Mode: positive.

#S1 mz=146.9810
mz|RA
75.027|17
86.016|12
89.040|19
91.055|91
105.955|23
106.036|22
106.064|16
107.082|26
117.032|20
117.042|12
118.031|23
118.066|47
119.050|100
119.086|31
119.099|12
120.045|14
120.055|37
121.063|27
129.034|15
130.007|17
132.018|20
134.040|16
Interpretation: Unassigned. Observed at 214 s.

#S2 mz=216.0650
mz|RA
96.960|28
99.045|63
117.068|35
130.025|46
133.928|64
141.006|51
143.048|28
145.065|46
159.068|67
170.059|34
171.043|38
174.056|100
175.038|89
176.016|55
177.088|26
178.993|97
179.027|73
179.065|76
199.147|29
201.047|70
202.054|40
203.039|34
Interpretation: Best ion formula, uncertain: C12H10NO3+. A better scan would help confirm this. Observed at 210 s.

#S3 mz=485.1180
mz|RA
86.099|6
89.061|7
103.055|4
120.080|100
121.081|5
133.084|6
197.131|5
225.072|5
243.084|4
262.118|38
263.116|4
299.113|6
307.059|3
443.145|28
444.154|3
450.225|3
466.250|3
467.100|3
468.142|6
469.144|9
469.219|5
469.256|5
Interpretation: Fragments with one fitting formula: 120.080 C8H10N+. Ranked ion formulas (unconfirmed): C23H21N2O10+ 0.09. Observed at 224 s.

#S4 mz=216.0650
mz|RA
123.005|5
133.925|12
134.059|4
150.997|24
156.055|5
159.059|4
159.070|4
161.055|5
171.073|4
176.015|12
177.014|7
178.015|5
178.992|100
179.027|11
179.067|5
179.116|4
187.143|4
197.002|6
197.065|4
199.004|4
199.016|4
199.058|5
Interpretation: Best ion formula, uncertain: C12H10NO3+. A better scan would help confirm this. Much of the strong signal is not assigned to this ion. Observed at 208 s.

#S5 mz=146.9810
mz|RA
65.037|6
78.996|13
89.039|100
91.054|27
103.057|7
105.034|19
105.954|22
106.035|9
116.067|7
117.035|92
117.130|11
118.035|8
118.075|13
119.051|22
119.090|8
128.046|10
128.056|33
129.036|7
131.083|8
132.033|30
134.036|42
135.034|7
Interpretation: No annotation. Observed at 212 s.

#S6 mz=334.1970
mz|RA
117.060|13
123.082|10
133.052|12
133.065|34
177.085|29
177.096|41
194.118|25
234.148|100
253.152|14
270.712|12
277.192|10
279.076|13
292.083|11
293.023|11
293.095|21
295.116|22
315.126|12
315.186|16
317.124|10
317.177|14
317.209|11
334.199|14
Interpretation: No confident match or formula. Observed at 230 s.

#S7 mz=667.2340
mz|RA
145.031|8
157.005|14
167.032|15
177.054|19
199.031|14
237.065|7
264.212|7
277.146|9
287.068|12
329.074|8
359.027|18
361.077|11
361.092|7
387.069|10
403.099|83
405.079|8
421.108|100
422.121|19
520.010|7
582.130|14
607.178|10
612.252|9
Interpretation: Best ion formula, uncertain: C33H40NaO13+. The call may need more than this one scan. Confidence 0.59. Observed at 219 s.
Peak formulas, by exact mass: 167.032 = C6H8NaO4+; 177.054 = C10H9O3+; 287.068 = C17H12NaO3+; 329.074 = C10H17O12+; 359.027 = C13H11O12+; 361.077 = C14H17O11+; 361.092 = C18H17O8+; 387.069 = C17H16NaO9+; 403.099 = C18H20NaO9+; 405.079 = C17H18NaO10+; 607.178 = C30H32NaO12+ loss of C3H8O

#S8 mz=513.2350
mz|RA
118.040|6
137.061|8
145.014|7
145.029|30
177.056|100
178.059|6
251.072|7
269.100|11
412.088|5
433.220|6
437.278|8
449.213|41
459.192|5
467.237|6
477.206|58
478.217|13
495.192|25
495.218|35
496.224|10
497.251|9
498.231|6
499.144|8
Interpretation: Best ion formula, uncertain: C25H37O11+. Observed at 234 s.

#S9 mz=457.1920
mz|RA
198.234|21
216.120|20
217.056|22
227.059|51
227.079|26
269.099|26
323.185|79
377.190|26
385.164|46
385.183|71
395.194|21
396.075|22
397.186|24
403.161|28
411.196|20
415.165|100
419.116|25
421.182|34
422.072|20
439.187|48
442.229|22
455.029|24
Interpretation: Neutral losses: 3 H2O to 403.161. Observed at 225 s.

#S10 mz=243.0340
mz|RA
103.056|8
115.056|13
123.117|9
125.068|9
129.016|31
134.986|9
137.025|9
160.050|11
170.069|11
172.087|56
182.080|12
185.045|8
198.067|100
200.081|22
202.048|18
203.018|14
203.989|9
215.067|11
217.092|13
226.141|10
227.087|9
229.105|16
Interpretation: No confident match or formula. Observed at 224 s.

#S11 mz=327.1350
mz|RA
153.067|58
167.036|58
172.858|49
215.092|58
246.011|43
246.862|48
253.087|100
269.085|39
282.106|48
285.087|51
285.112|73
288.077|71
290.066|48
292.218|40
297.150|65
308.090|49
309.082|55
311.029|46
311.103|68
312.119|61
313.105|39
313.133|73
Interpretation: Best ion formula, uncertain: C18H19N2O4+. Observed at 208 s.

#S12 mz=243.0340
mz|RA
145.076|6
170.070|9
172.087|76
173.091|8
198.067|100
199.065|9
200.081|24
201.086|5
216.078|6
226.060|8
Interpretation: No confident match or formula. Observed at 223 s.

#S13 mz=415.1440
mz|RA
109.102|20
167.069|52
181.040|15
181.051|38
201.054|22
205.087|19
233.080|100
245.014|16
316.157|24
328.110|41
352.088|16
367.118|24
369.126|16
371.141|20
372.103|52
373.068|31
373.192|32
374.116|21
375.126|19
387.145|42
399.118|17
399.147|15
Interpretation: Best ion formula, uncertain: C20H23N4O4S+. Confidence 0.53. Observed at 226 s.
Peak formulas, by exact mass: 109.102 = C8H13+; 167.069 = C7H9N3O2+•; 201.054 = C10H7N3O2+•; 233.080 = C11H11N3O3+•; 316.157 = C18H22NO4+ loss of C2HN3S; 328.110 = C20H14N3O2+ loss of H9NO2S; 352.088 = C19H16N2O3S+•; 372.103 = C18H18N3O4S+ loss of C2H5N; 375.126 = C18H21N3O4S+•

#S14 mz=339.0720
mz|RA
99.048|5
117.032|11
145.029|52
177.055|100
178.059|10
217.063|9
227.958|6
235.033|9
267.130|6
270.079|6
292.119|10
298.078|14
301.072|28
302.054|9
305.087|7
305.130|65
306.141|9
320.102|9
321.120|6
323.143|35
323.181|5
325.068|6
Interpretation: Best ion formula, uncertain: C15H15O9+. Observed at 217 s.

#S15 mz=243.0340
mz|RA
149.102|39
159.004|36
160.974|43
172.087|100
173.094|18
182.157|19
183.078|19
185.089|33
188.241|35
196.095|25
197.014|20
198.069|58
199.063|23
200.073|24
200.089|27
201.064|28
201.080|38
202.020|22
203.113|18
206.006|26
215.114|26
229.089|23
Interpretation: No annotation. Observed at 225 s.

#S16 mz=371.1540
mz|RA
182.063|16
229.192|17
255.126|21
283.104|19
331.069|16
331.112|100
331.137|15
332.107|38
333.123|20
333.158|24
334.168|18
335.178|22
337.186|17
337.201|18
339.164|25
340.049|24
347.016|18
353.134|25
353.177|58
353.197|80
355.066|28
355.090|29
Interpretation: Neutral losses: HCl to 335.178. Observed at 229 s.

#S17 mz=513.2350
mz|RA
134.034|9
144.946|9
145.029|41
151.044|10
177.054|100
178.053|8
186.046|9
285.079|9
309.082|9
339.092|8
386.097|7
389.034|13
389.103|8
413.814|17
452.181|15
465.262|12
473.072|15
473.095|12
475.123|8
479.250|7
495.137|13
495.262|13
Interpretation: Best ion formula, uncertain: C25H37O11+. Confidence 0.57. Observed at 237 s.
Peak formulas, by exact mass: 145.029 = C9H5O2+; 177.054 = C10H9O3+; 309.082 = C11H17O10+; 339.092 = C12H19O11+ loss of C13H18

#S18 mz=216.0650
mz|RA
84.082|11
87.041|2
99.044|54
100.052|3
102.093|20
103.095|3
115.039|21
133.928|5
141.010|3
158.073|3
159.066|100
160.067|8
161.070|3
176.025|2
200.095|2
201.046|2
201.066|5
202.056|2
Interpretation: Best ion formula, uncertain: C12H10NO3+. A better scan would help confirm this. Observed at 207 s.

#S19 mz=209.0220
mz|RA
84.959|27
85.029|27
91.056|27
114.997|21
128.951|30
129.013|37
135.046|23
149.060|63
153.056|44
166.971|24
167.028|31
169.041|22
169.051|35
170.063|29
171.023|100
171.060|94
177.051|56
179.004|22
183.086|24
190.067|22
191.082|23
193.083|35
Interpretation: Fragments with one fitting formula: 85.029 C4H5O2+. Observed at 231 s.

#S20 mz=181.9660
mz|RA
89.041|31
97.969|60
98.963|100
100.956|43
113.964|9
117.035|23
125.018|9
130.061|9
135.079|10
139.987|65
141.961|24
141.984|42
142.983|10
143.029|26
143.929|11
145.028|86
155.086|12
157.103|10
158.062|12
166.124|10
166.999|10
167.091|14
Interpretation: Not annotated. Observed at 217 s.

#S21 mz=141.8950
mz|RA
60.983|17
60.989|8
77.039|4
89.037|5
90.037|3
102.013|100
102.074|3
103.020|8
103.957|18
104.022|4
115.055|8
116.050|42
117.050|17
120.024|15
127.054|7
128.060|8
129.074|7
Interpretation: No annotation. Observed at 221 s.

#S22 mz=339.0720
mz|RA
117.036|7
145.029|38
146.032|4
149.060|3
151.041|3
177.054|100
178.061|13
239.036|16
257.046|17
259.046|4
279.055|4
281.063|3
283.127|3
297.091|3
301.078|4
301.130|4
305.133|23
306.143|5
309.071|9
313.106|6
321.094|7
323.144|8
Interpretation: Best ion formula, uncertain: C15H15O9+. Confidence 0.57. Observed at 215 s.
Peak formulas, by exact mass: 145.029 = C9H5O2+ loss of C6H10O7; 177.054 = C10H9O3+ loss of C5H6O6; 257.046 = C14H9O5+ loss of CH6O4

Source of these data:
Organism or sample type: Lecanicillium psalliotae
Acquired on: Xevo TQ MS
Study design: Pure cultures of the hyperparasitic fungus Lecanicillium psalliotae were grown on different solid substrates (oats, brown rice, white rice, coffee) to compare their metabolite profiles. Runs include blanks and a pooled QC.
Strain: H35
Medium: brown rice
Dataset: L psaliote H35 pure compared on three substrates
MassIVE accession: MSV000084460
